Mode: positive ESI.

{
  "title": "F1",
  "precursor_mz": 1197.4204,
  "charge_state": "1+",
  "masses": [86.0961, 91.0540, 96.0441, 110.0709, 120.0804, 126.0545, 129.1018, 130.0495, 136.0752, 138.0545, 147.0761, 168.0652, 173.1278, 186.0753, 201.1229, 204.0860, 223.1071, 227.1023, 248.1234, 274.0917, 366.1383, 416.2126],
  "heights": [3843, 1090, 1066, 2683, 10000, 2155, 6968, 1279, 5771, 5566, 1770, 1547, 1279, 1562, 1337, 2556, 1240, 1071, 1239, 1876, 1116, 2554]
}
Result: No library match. No confident formula. By mass alone: 173.1278 C8H17N2O2+, 168.0652 C8H10NO3+, 147.0761 C5H11N2O3+, 138.0545 C7H8NO2+, 136.0752 C8H10NO+, 130.0495 C5H8NO3+, 129.1018 C6H13N2O+, 126.0545 C6H8NO2+, 120.0804 C8H10N+, 110.0709 C5H8N3+, 96.0441 C5H6NO+, 91.0540 C7H7+, 86.0961 C5H12N+. Observed at 8.1 min. Collision energy 35.

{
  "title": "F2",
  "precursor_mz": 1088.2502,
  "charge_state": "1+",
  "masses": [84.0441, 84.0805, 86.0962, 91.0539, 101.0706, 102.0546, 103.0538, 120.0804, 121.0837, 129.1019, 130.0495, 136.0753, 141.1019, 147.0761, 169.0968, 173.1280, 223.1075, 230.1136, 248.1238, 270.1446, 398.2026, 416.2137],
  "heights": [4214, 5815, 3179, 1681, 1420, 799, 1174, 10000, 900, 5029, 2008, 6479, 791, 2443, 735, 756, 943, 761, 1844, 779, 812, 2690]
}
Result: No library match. No confident formula. By mass alone: 173.1280 C8H17N2O2+, 169.0968 C8H13N2O2+, 147.0761 C5H11N2O3+, 141.1019 C7H13N2O+, 136.0753 C8H10NO+, 130.0495 C5H8NO3+, 129.1019 C6H13N2O+, 120.0804 C8H10N+, 103.0538 C8H7+, 102.0546 C4H8NO2+, 101.0706 C4H9N2O+, 91.0539 C7H7+, 86.0962 C5H12N+, 84.0805 C5H10N+, 84.0441 C4H6NO+. The spectrum may be mixed. Observed at 8.1 min. Collision energy 35.

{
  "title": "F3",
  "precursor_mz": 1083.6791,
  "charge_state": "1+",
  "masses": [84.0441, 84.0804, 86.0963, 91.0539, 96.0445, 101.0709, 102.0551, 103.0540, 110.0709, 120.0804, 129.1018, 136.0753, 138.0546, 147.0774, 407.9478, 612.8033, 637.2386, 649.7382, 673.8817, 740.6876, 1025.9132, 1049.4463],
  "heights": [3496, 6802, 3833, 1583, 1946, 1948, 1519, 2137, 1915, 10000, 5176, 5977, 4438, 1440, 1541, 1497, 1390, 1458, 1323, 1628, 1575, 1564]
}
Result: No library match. No confident formula. By mass alone: 138.0546 C7H8NO2+, 136.0753 C8H10NO+, 129.1018 C6H13N2O+, 120.0804 C8H10N+, 110.0709 C5H8N3+, 103.0540 C8H7+, 102.0551 C4H8NO2+, 101.0709 C4H9N2O+, 96.0445 C5H6NO+, 91.0539 C7H7+, 86.0963 C5H12N+, 84.0804 C5H10N+, 84.0441 C4H6NO+. Observed at 8.2 min. Collision energy 35.

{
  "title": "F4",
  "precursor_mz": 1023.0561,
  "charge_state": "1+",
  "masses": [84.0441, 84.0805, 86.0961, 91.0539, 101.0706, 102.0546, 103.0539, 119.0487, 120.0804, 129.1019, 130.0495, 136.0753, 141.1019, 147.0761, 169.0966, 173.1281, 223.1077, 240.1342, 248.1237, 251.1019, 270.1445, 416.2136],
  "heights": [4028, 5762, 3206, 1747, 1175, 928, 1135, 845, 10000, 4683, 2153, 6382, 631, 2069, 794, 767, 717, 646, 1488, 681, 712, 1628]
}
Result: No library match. No confident formula. By mass alone: 173.1281 C8H17N2O2+, 169.0966 C8H13N2O2+, 147.0761 C5H11N2O3+, 141.1019 C7H13N2O+, 136.0753 C8H10NO+, 130.0495 C5H8NO3+, 129.1019 C6H13N2O+, 120.0804 C8H10N+, 103.0539 C8H7+, 102.0546 C4H8NO2+, 101.0706 C4H9N2O+, 91.0539 C7H7+, 86.0961 C5H12N+, 84.0805 C5H10N+, 84.0441 C4H6NO+. The spectrum may be mixed. Observed at 8.2 min. Collision energy 35.

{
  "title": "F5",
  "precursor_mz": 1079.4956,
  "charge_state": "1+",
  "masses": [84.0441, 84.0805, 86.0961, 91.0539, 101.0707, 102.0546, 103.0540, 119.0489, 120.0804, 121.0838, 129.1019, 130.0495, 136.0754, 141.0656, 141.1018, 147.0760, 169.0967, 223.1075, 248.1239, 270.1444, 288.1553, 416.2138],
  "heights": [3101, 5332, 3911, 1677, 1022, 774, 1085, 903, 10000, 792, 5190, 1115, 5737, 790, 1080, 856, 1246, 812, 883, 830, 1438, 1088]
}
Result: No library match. No confident formula. By mass alone: 169.0967 C8H13N2O2+, 147.0760 C5H11N2O3+, 141.1018 C7H13N2O+, 141.0656 C6H9N2O2+, 136.0754 C8H10NO+, 130.0495 C5H8NO3+, 129.1019 C6H13N2O+, 120.0804 C8H10N+, 103.0540 C8H7+, 102.0546 C4H8NO2+, 101.0707 C4H9N2O+, 91.0539 C7H7+, 86.0961 C5H12N+, 84.0805 C5H10N+, 84.0441 C4H6NO+. The spectrum may be mixed. Observed at 8.2 min. Collision energy 35.

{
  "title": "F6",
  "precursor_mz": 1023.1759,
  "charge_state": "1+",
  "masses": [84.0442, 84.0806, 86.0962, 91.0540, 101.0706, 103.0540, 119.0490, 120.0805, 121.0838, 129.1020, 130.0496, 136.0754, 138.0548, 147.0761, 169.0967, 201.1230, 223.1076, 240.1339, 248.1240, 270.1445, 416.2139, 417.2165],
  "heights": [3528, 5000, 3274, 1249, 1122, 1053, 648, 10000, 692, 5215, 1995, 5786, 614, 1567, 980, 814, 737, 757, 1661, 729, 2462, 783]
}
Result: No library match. No confident formula. By mass alone: 169.0967 C8H13N2O2+, 147.0761 C5H11N2O3+, 138.0548 C7H8NO2+, 136.0754 C8H10NO+, 130.0496 C5H8NO3+, 129.1020 C6H13N2O+, 120.0805 C8H10N+, 103.0540 C8H7+, 101.0706 C4H9N2O+, 91.0540 C7H7+, 86.0962 C5H12N+, 84.0806 C5H10N+, 84.0442 C4H6NO+. Observed at 8.3 min. Collision energy 35.

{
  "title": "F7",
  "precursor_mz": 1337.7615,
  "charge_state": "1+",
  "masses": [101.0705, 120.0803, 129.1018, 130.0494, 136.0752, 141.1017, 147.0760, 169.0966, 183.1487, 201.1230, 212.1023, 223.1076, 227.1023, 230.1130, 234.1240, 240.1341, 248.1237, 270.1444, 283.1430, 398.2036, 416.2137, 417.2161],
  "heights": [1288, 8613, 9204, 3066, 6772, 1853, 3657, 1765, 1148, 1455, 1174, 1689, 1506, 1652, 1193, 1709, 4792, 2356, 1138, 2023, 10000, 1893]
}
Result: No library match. No confident formula. By mass alone: 169.0966 C8H13N2O2+, 147.0760 C5H11N2O3+, 141.1017 C7H13N2O+, 136.0752 C8H10NO+, 130.0494 C5H8NO3+, 129.1018 C6H13N2O+, 120.0803 C8H10N+, 101.0705 C4H9N2O+. The spectrum may be mixed. Observed at 8.3 min. Collision energy 35.

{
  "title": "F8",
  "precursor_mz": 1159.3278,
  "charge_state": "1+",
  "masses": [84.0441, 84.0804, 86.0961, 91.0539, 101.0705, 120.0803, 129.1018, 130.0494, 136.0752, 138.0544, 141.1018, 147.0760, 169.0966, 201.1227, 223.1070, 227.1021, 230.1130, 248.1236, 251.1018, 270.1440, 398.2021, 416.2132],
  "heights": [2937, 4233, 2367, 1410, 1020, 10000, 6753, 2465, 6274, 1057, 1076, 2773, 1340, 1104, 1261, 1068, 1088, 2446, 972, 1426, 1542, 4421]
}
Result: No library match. No confident formula. By mass alone: 169.0966 C8H13N2O2+, 147.0760 C5H11N2O3+, 141.1018 C7H13N2O+, 138.0544 C7H8NO2+, 136.0752 C8H10NO+, 130.0494 C5H8NO3+, 129.1018 C6H13N2O+, 120.0803 C8H10N+, 101.0705 C4H9N2O+, 91.0539 C7H7+, 86.0961 C5H12N+, 84.0804 C5H10N+, 84.0441 C4H6NO+. The spectrum may be mixed. Observed at 8.4 min. Collision energy 35.

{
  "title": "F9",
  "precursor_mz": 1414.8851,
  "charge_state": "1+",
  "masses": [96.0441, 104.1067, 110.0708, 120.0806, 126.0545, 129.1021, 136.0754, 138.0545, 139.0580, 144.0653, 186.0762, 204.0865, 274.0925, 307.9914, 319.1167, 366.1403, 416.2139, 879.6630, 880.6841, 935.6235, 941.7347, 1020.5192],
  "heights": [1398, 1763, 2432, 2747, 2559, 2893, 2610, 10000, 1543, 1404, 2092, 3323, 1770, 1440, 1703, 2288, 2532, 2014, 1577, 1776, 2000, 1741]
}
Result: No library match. No confident formula. By mass alone: 144.0653 C6H10NO3+, 138.0545 C7H8NO2+, 136.0754 C8H10NO+, 129.1021 C6H13N2O+, 126.0545 C6H8NO2+, 120.0806 C8H10N+, 110.0708 C5H8N3+, 104.1067 C5H14NO+, 96.0441 C5H6NO+. Observed at 8.4 min. Collision energy 35.

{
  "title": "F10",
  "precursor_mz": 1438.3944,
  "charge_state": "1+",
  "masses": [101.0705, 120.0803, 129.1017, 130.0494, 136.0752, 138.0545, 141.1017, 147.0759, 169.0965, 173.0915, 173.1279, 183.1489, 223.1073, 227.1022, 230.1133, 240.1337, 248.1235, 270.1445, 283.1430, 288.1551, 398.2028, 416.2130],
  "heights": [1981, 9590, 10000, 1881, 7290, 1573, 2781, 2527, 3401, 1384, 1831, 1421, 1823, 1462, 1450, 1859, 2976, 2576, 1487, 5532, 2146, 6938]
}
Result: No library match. No confident formula. By mass alone: 173.1279 C8H17N2O2+, 173.0915 C7H13N2O3+, 169.0965 C8H13N2O2+, 147.0759 C5H11N2O3+, 141.1017 C7H13N2O+, 138.0545 C7H8NO2+, 136.0752 C8H10NO+, 130.0494 C5H8NO3+, 129.1017 C6H13N2O+, 120.0803 C8H10N+, 101.0705 C4H9N2O+. Observed at 8.4 min. Collision energy 35.

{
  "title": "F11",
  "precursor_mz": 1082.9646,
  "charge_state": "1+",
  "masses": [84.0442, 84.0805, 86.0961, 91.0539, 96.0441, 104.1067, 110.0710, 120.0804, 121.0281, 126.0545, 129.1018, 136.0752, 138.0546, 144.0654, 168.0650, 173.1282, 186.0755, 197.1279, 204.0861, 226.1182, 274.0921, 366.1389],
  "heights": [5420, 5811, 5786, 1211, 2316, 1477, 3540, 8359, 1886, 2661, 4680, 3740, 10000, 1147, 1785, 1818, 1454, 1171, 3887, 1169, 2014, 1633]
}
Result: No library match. No confident formula. By mass alone: 173.1282 C8H17N2O2+, 168.0650 C8H10NO3+, 144.0654 C6H10NO3+, 138.0546 C7H8NO2+, 136.0752 C8H10NO+, 129.1018 C6H13N2O+, 126.0545 C6H8NO2+, 120.0804 C8H10N+, 110.0710 C5H8N3+, 104.1067 C5H14NO+, 96.0441 C5H6NO+, 91.0539 C7H7+, 86.0961 C5H12N+, 84.0805 C5H10N+, 84.0442 C4H6NO+. Observed at 8.5 min. Collision energy 35.

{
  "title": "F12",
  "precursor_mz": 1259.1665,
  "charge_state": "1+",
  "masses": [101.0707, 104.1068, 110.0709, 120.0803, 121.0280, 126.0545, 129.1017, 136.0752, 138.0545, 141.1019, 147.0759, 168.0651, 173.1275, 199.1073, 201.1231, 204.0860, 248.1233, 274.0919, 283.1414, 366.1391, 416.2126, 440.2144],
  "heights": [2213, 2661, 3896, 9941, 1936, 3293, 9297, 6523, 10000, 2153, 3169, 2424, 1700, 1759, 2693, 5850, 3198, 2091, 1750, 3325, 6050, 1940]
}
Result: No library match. No confident formula. By mass alone: 173.1275 C8H17N2O2+, 168.0651 C8H10NO3+, 147.0759 C5H11N2O3+, 141.1019 C7H13N2O+, 138.0545 C7H8NO2+, 136.0752 C8H10NO+, 129.1017 C6H13N2O+, 126.0545 C6H8NO2+, 120.0803 C8H10N+, 110.0709 C5H8N3+, 104.1068 C5H14NO+, 101.0707 C4H9N2O+. Observed at 8.5 min. Collision energy 35.

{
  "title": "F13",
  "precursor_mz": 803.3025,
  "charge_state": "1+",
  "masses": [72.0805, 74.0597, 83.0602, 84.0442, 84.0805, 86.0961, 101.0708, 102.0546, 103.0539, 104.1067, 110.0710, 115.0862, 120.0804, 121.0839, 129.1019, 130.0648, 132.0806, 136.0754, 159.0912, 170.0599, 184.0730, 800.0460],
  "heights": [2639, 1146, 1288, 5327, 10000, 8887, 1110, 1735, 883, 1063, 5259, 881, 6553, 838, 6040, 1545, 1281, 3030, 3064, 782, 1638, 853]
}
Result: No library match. No confident formula. By mass alone: 159.0912 C10H11N2+, 136.0754 C8H10NO+, 132.0806 C9H10N+, 130.0648 C9H8N+, 129.1019 C6H13N2O+, 120.0804 C8H10N+, 115.0862 C5H11N2O+, 110.0710 C5H8N3+, 104.1067 C5H14NO+, 103.0539 C8H7+, 102.0546 C4H8NO2+, 101.0708 C4H9N2O+, 86.0961 C5H12N+, 84.0805 C5H10N+, 84.0442 C4H6NO+, 83.0602 C4H7N2+, 74.0597 C3H8NO+, 72.0805 C4H10N+. Observed at 8.5 min. Collision energy 35.

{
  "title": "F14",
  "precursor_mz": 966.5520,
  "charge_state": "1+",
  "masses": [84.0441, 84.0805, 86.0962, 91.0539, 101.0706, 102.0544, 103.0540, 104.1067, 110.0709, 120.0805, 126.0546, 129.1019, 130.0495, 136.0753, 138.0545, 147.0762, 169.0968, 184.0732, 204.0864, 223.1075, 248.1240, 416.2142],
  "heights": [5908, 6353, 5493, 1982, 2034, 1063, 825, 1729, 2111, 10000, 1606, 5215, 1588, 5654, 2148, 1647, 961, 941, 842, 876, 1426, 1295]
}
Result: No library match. No confident formula. By mass alone: 169.0968 C8H13N2O2+, 147.0762 C5H11N2O3+, 138.0545 C7H8NO2+, 136.0753 C8H10NO+, 130.0495 C5H8NO3+, 129.1019 C6H13N2O+, 126.0546 C6H8NO2+, 120.0805 C8H10N+, 110.0709 C5H8N3+, 104.1067 C5H14NO+, 103.0540 C8H7+, 102.0544 C4H8NO2+, 101.0706 C4H9N2O+, 91.0539 C7H7+, 86.0962 C5H12N+, 84.0805 C5H10N+, 84.0441 C4H6NO+. Observed at 8.6 min. Collision energy 35.

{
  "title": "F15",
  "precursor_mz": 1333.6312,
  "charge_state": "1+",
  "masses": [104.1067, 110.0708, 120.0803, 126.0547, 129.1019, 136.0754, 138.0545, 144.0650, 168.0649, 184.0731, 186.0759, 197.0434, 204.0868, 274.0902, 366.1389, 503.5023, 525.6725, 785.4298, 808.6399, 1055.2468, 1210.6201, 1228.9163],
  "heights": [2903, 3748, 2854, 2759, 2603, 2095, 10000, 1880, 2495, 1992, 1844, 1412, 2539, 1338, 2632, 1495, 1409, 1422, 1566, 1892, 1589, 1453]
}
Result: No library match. No confident formula. By mass alone: 168.0649 C8H10NO3+, 144.0650 C6H10NO3+, 138.0545 C7H8NO2+, 136.0754 C8H10NO+, 129.1019 C6H13N2O+, 126.0547 C6H8NO2+, 120.0803 C8H10N+, 110.0708 C5H8N3+, 104.1067 C5H14NO+. Observed at 8.7 min. Collision energy 35.

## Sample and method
Organism or sample type: Homo sapiens
Acquired on: Thermo Orbitrap Fusion Lumos Tribrid
Study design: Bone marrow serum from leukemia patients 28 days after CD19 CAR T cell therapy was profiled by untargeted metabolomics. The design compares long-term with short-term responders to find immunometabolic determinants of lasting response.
Run details: time: day 28 after CAR T infusion; method: reversed-phase positive; clinical group: leukemia, short-term responder to CD19 CAR T therapy; material: bone marrow serum; treatment: CD19 CAR T cell therapy
Project: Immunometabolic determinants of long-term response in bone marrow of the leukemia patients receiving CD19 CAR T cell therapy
